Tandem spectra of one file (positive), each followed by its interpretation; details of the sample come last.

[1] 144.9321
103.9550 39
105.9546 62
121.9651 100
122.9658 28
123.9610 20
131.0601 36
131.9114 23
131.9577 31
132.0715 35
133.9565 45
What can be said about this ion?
Reads as inorganic or metal-containing ion. Confidence 0.80. tR 8.8 min.

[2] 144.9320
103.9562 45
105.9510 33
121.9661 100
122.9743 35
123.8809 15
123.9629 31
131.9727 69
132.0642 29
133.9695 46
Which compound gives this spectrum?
Reads as inorganic or metal-containing ion. This scan alone may not settle the call. Confidence 0.64. tR 7.4 min.

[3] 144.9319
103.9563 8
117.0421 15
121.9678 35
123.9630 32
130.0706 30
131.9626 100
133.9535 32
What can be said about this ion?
Reads as inorganic or metal-containing ion. Confidence 0.80. tR 8.2 min.

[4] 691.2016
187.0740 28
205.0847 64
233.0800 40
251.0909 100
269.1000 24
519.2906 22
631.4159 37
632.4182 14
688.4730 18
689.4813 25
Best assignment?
Formula: undetermined. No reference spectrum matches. tR 8.5 min.

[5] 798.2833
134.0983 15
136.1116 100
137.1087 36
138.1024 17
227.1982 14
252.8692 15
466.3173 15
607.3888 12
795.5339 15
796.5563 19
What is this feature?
Fragments with one fitting formula: 137.1087 C8H13N2+. Formula: undetermined. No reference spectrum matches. tR 8.9 min.

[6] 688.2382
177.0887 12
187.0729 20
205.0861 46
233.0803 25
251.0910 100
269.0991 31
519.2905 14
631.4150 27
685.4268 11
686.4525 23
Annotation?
Best ion formula, uncertain: C30H42NO17+. Confidence 0.81. tR 8.5 min.
Peak formulas, by exact mass: 269.0991 C20H13O+; 251.0910 C13H15O5+; 233.0803 C13H13O4+; 205.0861 C12H13O3+

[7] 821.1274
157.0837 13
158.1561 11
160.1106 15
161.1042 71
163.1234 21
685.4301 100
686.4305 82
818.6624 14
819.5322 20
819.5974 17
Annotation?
Fragments with one fitting formula: 158.1561 C9H20NO+. Formula: undetermined. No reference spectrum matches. tR 8.8 min.

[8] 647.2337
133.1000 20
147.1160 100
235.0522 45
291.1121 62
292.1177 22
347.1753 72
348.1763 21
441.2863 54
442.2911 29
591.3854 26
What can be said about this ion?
Formula: undetermined. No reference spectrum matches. tR 7.8 min.

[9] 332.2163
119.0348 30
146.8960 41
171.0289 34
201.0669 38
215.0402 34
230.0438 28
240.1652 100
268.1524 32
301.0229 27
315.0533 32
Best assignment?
Best ion formula, uncertain: C15H30N3O5+. Much of the strong signal is not assigned to this ion. tR 9.1 min.

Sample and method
Acquired on: maXis
Run type: standard
Method: Bruker maXis qTOF, positive ESI, C18 reversed phase LC-MS/MS
Material: natural product library compound MLS001140853
Title: NIH Natural Products Library
MassIVE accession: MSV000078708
